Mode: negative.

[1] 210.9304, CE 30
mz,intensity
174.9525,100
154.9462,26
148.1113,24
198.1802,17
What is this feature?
Reads as inorganic or metal-containing ion. Eluted at 7.5 min.

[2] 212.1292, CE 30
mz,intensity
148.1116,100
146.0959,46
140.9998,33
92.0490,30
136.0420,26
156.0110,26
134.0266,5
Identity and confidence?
No formula scored well. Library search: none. The spectrum may be mixed. Eluted at 7.6 min.

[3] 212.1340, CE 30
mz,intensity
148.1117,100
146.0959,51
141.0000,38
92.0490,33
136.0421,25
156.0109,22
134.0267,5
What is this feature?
No formula scored well. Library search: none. The spectrum may be mixed. Eluted at 7.6 min.

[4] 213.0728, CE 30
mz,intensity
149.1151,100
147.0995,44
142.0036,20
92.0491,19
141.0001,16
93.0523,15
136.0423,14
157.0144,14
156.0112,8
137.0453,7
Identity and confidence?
No formula scored well. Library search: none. Eluted at 7.7 min.

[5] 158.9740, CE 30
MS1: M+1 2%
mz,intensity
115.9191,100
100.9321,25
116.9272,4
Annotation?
Reads as inorganic or metal-containing ion. Eluted at 7.7 min.

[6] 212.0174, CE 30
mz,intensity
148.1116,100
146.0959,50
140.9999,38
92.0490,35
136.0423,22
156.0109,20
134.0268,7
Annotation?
No formula scored well. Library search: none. The spectrum may be mixed. Eluted at 7.7 min.

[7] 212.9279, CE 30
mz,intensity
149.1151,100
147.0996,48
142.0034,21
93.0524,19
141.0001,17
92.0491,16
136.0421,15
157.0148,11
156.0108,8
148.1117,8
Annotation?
No formula scored well. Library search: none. The spectrum may be mixed. Eluted at 7.7 min.

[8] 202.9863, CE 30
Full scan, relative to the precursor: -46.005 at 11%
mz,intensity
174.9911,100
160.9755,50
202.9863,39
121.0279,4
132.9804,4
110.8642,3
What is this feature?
Losses from the precursor: CO to 174.9911, C2H2O to 160.9755. Ranked ion formulas (unconfirmed): C3H9O6P2- 0.12. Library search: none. Eluted at 7.8 min.

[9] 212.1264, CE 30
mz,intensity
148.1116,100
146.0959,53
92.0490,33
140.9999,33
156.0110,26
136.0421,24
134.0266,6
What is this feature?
No formula scored well. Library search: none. The spectrum may be mixed. Eluted at 8.0 min.

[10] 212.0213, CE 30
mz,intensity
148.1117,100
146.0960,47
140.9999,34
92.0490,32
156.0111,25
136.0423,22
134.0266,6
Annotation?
No formula scored well. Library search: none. The spectrum may be mixed. Eluted at 8.1 min.

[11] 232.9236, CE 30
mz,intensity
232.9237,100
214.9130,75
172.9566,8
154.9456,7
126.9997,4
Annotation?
Reads as inorganic or metal-containing ion. Eluted at 8.1 min.

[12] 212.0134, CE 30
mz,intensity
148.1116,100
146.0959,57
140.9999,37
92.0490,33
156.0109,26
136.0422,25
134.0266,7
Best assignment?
No formula scored well. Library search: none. The spectrum may be mixed. Eluted at 8.1 min.

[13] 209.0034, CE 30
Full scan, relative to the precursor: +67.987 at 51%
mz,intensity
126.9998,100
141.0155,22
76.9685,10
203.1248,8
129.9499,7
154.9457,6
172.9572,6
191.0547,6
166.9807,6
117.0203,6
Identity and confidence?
Reads as salt cluster ion (C5H7O6Na2-). A better scan would help confirm this. Eluted at 8.2 min.

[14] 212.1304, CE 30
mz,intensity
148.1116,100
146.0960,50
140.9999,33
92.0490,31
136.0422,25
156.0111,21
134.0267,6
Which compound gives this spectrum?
No formula scored well. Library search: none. The spectrum may be mixed. Eluted at 8.3 min.

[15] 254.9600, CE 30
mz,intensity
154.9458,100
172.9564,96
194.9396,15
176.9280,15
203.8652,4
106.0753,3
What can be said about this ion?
Reads as inorganic or metal-containing ion. The spectrum may be mixed. Eluted at 8.3 min.

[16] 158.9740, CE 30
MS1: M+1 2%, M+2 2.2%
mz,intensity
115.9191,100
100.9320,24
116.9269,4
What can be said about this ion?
Reads as inorganic or metal-containing ion. Eluted at 8.3 min.

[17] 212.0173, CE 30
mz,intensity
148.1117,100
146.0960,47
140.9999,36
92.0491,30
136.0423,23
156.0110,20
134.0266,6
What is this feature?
No formula scored well. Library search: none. The spectrum may be mixed. Eluted at 8.3 min.

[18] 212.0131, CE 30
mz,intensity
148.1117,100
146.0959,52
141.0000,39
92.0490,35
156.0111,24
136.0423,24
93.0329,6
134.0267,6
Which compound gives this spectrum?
No formula scored well. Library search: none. The spectrum may be mixed. Eluted at 8.4 min.

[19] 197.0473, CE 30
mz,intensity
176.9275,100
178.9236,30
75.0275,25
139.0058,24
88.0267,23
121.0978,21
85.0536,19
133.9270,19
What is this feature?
Reads as inorganic or metal-containing ion. A better scan would help confirm this. Eluted at 8.5 min.

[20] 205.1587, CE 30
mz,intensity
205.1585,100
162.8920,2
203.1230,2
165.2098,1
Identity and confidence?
Best ion formula, uncertain: C14H21O-. Eluted at 8.5 min.

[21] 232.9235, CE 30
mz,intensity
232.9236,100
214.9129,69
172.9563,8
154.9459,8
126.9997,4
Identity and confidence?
Reads as inorganic or metal-containing ion. Eluted at 8.6 min.

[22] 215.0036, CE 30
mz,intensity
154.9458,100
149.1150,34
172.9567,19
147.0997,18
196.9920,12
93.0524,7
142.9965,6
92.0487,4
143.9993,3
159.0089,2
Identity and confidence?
No formula scored well. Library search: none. The spectrum may be mixed. Eluted at 8.6 min.

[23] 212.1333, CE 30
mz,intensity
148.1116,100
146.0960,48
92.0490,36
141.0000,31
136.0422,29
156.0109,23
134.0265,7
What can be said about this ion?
No formula scored well. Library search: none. The spectrum may be mixed. Eluted at 8.7 min.

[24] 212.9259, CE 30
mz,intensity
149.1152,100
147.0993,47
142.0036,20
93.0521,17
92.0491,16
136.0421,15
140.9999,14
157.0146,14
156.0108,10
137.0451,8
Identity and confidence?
No formula scored well. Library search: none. The spectrum may be mixed. Eluted at 8.7 min.

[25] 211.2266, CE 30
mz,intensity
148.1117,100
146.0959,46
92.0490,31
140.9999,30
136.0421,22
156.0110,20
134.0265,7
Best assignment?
No formula scored well. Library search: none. Eluted at 8.7 min.

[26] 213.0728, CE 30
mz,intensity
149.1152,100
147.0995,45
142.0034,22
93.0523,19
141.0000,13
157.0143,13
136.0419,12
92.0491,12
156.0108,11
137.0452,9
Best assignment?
No formula scored well. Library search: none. The spectrum may be mixed. Eluted at 8.9 min.

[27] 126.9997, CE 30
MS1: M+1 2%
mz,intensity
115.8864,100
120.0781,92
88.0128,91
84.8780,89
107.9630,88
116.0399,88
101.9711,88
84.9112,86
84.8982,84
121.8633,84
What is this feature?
Reads as inorganic or metal-containing ion. Eluted at 9.0 min.

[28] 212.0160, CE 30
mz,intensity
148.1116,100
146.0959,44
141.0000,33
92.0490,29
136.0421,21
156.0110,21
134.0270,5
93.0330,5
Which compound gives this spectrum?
No formula scored well. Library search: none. The spectrum may be mixed. Eluted at 9.2 min.

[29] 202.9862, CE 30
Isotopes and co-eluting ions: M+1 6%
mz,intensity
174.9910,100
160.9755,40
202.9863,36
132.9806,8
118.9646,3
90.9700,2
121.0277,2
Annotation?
Losses from the precursor: CO to 174.9910, C2H2O to 160.9755. Ranked ion formulas (unconfirmed): C5H4N2O5P- 0.38; C3H9O6P2- 0.21. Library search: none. Eluted at 9.2 min.

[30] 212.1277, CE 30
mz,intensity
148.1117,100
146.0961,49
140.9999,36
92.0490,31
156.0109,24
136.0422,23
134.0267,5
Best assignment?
Losses from the precursor: CH2O2 + H2O to 148.1117. No formula scored well. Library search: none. The spectrum may be mixed. Eluted at 9.2 min.

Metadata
Organism or sample type: Homo sapiens
MS platform: Thermo Q Exactive Plus Orbitrap
Study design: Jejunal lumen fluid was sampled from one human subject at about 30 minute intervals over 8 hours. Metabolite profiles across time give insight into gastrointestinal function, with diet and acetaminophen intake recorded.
Time: time point 6
Material: jejunum lumen supernatant
Method: CSH, negative mode
Sample: factor: Time point 6
Study: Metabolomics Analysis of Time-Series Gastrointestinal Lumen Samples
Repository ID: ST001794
